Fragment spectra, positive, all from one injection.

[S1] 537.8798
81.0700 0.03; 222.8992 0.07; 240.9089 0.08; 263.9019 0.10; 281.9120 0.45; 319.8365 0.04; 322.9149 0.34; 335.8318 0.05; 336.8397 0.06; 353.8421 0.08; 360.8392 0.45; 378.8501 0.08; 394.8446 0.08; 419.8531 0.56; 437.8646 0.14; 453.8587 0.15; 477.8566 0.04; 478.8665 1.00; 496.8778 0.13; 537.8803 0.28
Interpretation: Reads as inorganic or metal-containing ion. Elutes at 12.9 min.

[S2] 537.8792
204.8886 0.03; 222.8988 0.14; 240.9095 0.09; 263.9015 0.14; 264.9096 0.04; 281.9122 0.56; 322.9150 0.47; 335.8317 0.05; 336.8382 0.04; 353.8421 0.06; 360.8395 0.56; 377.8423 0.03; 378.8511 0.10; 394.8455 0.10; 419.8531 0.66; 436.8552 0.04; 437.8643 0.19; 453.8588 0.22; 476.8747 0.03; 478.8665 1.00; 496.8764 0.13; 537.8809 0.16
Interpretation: Reads as inorganic or metal-containing ion. Elutes at 13.0 min.

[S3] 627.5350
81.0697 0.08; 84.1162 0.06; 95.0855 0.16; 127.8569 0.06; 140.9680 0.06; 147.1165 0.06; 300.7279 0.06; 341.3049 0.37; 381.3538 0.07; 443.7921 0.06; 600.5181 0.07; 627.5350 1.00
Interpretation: Ion formula probably C41H71O4+. Elutes at 12.9 min.
Peaks: 81.0697: C6H9+ | 95.0855: C7H11+ | 147.1165: C11H15+ | 341.3049: C21H41O3+ | 627.5350: precursor

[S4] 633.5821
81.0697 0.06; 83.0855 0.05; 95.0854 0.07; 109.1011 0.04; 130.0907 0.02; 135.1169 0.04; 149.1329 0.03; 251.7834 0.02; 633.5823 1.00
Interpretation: Ion formula probably C41H77O4+. Elutes at 13.0 min.
Peaks: 81.0697: C6H9+ | 83.0855: C6H11+ | 95.0854: C7H11+ | 109.1011: C8H13+ | 135.1169: C10H15+ | 149.1329: C11H17+ | 633.5823: precursor

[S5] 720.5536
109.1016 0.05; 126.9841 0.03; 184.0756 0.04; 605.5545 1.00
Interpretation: Ion formula C39H79NO8P+; adduct and structure open. A better scan would help confirm this. Elutes at 12.9 min.

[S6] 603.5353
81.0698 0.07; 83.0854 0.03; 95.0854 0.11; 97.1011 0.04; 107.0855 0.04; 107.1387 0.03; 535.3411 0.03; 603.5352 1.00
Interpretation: Ion formula probably C39H71O4+. Elutes at 13.0 min.
Peaks: 81.0698: C6H9+ | 83.0854: C6H11+ | 95.0854: C7H11+ | 97.1011: C7H13+ | 107.0855: C8H11+ | 603.5352: precursor

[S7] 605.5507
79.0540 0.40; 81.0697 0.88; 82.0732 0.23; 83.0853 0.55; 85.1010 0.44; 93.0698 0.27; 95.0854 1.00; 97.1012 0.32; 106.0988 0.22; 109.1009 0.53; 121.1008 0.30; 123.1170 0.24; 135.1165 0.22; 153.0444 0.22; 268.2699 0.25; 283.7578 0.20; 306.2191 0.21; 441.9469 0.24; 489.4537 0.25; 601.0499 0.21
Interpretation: Ion formula probably C39H73O4+. Elutes at 12.9 min.
Peaks: 79.0540: C6H7+ | 81.0697: C6H9+ | 83.0853: C6H11+ | 85.1010: C6H13+ | 93.0698: C7H9+ | 95.0854: C7H11+ | 97.1012: C7H13+ | 109.1009: C8H13+ | 121.1008: C9H13+ | 123.1170: C9H15+ | 135.1165: C10H15+ | 306.2191: C19H30O3+•

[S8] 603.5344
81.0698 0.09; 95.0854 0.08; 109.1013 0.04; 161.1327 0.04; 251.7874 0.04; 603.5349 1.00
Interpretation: Ion formula probably C39H71O4+. Elutes at 12.8 min.
Peaks: 81.0698: C6H9+ | 95.0854: C7H11+ | 109.1013: C8H13+ | 161.1327: C12H17+ | 603.5349: precursor

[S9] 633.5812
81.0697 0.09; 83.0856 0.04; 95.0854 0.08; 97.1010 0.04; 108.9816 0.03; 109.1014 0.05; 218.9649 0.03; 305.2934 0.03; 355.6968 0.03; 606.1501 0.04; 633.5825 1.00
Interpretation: Ion formula probably C41H77O4+. Elutes at 12.8 min.
Peaks: 81.0697: C6H9+ | 83.0856: C6H11+ | 95.0854: C7H11+ | 97.1010: C7H13+ | 109.1014: C8H13+ | 633.5825: precursor

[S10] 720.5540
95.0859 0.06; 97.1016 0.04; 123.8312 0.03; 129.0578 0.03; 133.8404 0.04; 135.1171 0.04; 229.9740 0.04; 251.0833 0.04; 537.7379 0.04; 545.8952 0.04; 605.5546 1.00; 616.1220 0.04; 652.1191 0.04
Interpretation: Ion formula C39H79NO8P+; adduct and structure open. A better scan would help confirm this. Elutes at 13.1 min.

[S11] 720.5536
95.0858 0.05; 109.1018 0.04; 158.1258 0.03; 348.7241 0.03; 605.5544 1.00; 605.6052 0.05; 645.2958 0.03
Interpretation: Ion formula C39H79NO8P+; adduct and structure open. A better scan would help confirm this. Elutes at 13.0 min.

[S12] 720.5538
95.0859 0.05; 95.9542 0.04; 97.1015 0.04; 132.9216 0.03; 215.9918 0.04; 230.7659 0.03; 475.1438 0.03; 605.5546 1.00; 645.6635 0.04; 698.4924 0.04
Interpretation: Ion formula C39H79NO8P+; adduct and structure open. A better scan would help confirm this. Elutes at 13.0 min.

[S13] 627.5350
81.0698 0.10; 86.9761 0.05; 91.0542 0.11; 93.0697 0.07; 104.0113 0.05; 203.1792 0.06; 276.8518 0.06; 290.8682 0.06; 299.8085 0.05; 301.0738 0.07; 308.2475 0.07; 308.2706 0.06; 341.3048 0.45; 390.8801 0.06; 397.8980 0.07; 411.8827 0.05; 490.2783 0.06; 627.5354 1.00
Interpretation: Ion formula probably C41H71O4+. A better scan would help confirm this. Elutes at 13.1 min.
Peaks: 81.0698: C6H9+ | 91.0542: C7H7+ | 93.0697: C7H9+ | 203.1792: C15H23+ | 341.3048: C21H41O3+ | 627.5354: precursor

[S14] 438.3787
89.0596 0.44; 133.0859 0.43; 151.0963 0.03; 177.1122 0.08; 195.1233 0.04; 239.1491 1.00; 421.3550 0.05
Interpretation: C23H52NO6+; most likely C23H48O6 as [M+NH4]+. No structure assigned. Elutes at 12.8 min.
Candidates for C23H48O6 [M+NH4]+, with the chance of each: 2-[2-[2-[2-(2-tridecoxyethoxy)ethoxy]ethoxy]ethoxy]ethanol, CCCCCCCCCCCCCOCCOCCOCCOCCOCCO (20%) | CCCCCCCCCCCC(C)OCCOCCOCCOCCOCCO (in silico) (11%) | not listed (69%)
Peaks: 195.1233: C8H19O5+ | 239.1491: C10H23O6+

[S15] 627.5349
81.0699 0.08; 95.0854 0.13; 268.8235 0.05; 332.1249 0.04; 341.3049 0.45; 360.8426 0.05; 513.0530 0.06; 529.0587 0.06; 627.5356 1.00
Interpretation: Ion formula probably C41H71O4+. A better scan would help confirm this. Elutes at 13.1 min.
Peaks: 81.0699: C6H9+ | 95.0854: C7H11+ | 341.3049: C21H41O3+ | 627.5356: precursor

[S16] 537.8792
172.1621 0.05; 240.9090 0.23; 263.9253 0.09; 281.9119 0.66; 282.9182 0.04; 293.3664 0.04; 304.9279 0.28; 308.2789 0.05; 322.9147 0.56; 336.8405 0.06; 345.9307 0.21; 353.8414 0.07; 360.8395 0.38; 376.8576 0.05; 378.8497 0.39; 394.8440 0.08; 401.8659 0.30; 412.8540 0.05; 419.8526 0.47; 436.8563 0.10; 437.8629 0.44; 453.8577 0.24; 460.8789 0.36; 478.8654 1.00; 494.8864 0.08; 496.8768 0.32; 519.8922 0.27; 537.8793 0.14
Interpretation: Reads as inorganic or metal-containing ion. Elutes at 13.1 min.

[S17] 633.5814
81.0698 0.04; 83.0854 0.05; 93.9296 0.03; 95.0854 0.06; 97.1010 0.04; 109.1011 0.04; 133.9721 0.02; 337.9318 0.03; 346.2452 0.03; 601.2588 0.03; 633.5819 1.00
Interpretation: Ion formula probably C41H77O4+. Elutes at 12.9 min.
Peaks: 81.0698: C6H9+ | 83.0854: C6H11+ | 95.0854: C7H11+ | 97.1010: C7H13+ | 109.1011: C8H13+ | 633.5819: precursor

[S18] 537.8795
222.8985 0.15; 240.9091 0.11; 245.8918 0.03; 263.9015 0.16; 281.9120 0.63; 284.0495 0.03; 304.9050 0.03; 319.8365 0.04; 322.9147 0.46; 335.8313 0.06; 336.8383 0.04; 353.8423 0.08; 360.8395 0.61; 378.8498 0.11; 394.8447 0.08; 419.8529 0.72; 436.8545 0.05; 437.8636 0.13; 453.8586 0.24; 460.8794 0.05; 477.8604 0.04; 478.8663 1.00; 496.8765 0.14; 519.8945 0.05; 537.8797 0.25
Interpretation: Reads as inorganic or metal-containing ion. Elutes at 13.1 min.

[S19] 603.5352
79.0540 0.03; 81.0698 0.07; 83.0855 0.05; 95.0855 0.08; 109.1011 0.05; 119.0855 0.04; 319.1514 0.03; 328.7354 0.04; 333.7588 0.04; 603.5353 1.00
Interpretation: Ion formula probably C39H71O4+. Class: Glycerolipids. Elutes at 12.9 min.
Peaks: 79.0540: C6H7+ | 81.0698: C6H9+ | 83.0855: C6H11+ | 95.0855: C7H11+ | 109.1011: C8H13+ | 119.0855: C9H11+ | 603.5353: precursor

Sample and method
Instrument: Orbitrap Fusion Lumos
Study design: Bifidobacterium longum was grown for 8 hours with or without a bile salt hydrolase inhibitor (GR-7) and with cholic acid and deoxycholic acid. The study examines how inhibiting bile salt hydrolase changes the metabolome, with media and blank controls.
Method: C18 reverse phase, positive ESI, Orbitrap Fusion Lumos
Run type: blank
Study: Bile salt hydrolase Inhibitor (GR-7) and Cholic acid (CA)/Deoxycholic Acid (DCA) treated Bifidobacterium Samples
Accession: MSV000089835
